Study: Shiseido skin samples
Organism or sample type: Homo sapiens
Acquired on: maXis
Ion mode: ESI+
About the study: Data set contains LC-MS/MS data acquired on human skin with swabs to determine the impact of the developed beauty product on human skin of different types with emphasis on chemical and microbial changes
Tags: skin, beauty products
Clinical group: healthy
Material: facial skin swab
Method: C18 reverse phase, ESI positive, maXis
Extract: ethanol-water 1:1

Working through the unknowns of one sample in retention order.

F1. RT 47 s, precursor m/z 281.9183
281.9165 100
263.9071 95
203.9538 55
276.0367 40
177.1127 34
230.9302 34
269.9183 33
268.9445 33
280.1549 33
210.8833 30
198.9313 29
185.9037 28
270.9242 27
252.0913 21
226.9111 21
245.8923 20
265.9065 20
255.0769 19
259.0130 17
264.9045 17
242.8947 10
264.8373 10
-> Reads as inorganic or metal-containing ion. A better scan would help confirm this. (p = 0.68)

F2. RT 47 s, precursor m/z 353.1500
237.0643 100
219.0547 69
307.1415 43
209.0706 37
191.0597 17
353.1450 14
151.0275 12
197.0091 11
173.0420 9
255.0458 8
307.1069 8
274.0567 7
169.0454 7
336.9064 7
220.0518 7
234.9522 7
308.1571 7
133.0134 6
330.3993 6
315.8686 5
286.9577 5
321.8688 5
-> Ion formula probably C20H21N2O4+. (p = 0.71).
Peak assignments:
- m/z 191.0597 C13H7N2+
- m/z 209.0706 C13H9N2O+
- m/z 237.0643 C14H9N2O2+
- m/z 307.1069 C18H15N2O3+
- m/z 307.1415 C19H19N2O2+

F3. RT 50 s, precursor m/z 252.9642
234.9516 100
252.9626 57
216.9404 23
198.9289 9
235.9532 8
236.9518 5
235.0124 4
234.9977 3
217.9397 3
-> Reads as inorganic or metal-containing ion. (p = 0.80)

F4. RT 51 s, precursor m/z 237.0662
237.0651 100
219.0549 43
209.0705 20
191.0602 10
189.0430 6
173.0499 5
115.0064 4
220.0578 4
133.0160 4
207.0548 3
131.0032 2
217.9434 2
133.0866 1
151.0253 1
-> Likely formula C14H8N2O2 ([M+H]+, ion C14H9N2O2+). A better scan would help confirm this. (p = 0.85).
Ranked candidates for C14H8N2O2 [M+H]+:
- 22% O=c1[nH]c2cc3c4c(cccc4c2[nH]c1=O)C=C3
- 9% O=c1ccc2nc(O)cc3c4ccccc4n1c23
- 7% O=c1cccc(C#CC#Cc2cccc(=O)[nH]2)[nH]1
- 62% none of these
Peak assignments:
- m/z 191.0602 C13H7N2+
- m/z 207.0548 C13H7N2O+
- m/z 209.0705 C13H9N2O+
- m/z 237.0651 C14H9N2O2+ (precursor)

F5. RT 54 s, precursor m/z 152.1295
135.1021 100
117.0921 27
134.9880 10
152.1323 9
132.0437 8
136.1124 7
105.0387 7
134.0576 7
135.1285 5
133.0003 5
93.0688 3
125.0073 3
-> Likely formula C6H14O3 ([M+NH4]+, ion C6H18NO3+). A better scan would help confirm this. (p = 0.90).
Ranked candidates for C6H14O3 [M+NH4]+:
- 25% 2-(2-Ethoxyethoxy)ethanol, CCOCCOCCO
- 5% 1,1'-oxydi-2-propanol, CC(O)COCC(C)O
- 4% 3-(3-hydroxypropoxy)propan-1-ol, OCCCOCCCO
- 66% none of these
Peak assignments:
- m/z 117.0921 C6H13O2+
- m/z 135.1021 C6H15O3+

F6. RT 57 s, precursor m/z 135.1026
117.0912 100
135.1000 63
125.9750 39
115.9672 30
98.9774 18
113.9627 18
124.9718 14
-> The ion is C6H15O3+. A better scan would help confirm this.

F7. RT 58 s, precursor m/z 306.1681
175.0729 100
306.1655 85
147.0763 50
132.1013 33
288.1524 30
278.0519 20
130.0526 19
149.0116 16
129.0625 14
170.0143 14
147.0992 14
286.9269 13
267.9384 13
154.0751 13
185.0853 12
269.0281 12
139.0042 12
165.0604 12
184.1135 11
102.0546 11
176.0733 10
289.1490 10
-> Likely formula C12H23N3O6 ([M+H]+, ion C12H24N3O6+). A better scan would help confirm this. (p = 0.79).
Ranked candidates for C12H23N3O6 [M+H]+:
- 11% Ser-Ser-Leu, CC(C)CC(NC(=O)C(CO)NC(=O)C(N)CO)C(=O)O
- 9% Ser-Ser-Ile, CCC(C)C(NC(=O)C(CO)NC(=O)C(N)CO)C(=O)O
- 80% none of these
Peak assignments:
- m/z 102.0546 C4H8NO2+
- m/z 132.1013 C6H14NO2+
- m/z 147.0763 C5H11N2O3+
- m/z 175.0729 C6H11N2O4+
- m/z 288.1524 C12H22N3O5+
- m/z 306.1655 C12H24N3O6+ (precursor)

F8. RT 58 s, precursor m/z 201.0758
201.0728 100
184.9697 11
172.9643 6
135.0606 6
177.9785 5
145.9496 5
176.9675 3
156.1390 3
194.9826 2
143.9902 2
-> Reads as inorganic or metal-containing ion. A better scan would help confirm this. (p = 0.78)

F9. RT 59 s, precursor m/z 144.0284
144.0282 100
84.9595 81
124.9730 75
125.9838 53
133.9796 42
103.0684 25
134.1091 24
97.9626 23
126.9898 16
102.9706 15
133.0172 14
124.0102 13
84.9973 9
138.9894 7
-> Reads as inorganic or metal-containing ion. (p = 0.80)

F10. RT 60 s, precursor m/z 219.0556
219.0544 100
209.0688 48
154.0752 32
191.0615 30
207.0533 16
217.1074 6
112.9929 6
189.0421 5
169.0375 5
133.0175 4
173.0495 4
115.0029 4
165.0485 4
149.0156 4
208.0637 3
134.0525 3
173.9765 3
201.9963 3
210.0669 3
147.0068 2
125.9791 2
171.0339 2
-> Ion formula probably C14H7N2O+. Another ion of the same compound would help confirm this.

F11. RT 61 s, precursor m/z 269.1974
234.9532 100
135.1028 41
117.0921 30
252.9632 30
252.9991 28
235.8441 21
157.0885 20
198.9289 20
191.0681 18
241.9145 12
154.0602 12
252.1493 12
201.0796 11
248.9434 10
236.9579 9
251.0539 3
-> Ion formula probably C12H29O6+. A better scan would help confirm this. Much of the strong signal is not assigned to this ion.

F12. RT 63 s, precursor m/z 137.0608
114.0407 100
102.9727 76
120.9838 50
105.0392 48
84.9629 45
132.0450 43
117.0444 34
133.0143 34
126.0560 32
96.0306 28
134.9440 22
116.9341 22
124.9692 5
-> The ion is C8H9O2+. Much of the strong signal is not assigned to this ion.

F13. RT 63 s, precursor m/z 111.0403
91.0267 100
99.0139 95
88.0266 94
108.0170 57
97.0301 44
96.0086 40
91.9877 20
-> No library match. No confident formula.

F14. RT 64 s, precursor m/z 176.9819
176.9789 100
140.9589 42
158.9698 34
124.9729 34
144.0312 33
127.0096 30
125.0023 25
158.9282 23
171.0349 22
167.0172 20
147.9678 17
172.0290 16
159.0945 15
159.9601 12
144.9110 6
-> Reads as inorganic or metal-containing ion. A better scan would help confirm this. (p = 0.78)

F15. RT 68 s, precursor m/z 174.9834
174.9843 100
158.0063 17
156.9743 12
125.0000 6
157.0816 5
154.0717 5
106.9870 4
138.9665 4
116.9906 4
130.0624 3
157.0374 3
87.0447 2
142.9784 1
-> Reads as inorganic or metal-containing ion. A better scan would help confirm this. (p = 0.74)

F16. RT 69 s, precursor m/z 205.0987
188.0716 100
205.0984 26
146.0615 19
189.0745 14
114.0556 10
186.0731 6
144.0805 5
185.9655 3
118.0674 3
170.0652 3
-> [M+H]+ of C11H12N2O2; best candidate, uncertain: Tryptophan, NC(Cc1c[nH]c2ccccc12)C(=O)O. A better scan would help confirm this. (p = 0.60).
Ranked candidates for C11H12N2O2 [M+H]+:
- 60% Tryptophan, NC(Cc1c[nH]c2ccccc12)C(=O)O
- 16% 2-(1H-indol-3-ylmethylamino)acetic acid, O=C(O)CNCc1c[nH]c2ccccc12
- 24% none of these
Peak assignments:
- m/z 114.0556 C5H8NO2+
- m/z 144.0805 C10H10N+
- m/z 146.0615 C9H8NO+
- m/z 188.0716 C11H10NO2+

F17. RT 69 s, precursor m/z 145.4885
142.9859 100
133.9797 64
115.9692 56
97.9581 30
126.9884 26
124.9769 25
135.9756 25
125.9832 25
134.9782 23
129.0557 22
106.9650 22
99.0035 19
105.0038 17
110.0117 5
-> Reads as inorganic or metal-containing ion. A better scan would help confirm this. (p = 0.70)

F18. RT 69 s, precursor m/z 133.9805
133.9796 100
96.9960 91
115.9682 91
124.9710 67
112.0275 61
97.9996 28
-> Reads as inorganic or metal-containing ion. A better scan would help confirm this. (p = 0.55)

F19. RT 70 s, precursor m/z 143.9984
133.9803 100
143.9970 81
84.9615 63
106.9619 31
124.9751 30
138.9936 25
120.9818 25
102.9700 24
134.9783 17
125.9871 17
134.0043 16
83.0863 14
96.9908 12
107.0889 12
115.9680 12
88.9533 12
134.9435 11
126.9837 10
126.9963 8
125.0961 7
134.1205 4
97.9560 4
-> Reads as inorganic or metal-containing ion. A better scan would help confirm this. (p = 0.77)

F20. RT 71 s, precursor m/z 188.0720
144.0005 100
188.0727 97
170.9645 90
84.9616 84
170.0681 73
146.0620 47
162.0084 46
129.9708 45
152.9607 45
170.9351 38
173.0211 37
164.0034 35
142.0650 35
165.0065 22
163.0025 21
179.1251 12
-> Ion formula probably C11H10NO2+. A better scan would help confirm this. Much of the strong signal is not assigned to this ion.

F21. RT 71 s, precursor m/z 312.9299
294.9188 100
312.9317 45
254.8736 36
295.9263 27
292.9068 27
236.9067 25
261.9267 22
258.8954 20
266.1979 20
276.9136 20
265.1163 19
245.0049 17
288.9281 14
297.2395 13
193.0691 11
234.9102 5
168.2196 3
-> Reads as inorganic or metal-containing ion. A better scan would help confirm this. (p = 0.74)

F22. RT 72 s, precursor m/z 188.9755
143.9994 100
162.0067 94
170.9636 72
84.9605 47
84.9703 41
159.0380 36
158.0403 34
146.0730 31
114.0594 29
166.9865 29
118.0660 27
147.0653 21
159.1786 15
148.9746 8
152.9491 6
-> Reads as inorganic or metal-containing ion. A better scan would help confirm this. (p = 0.68)
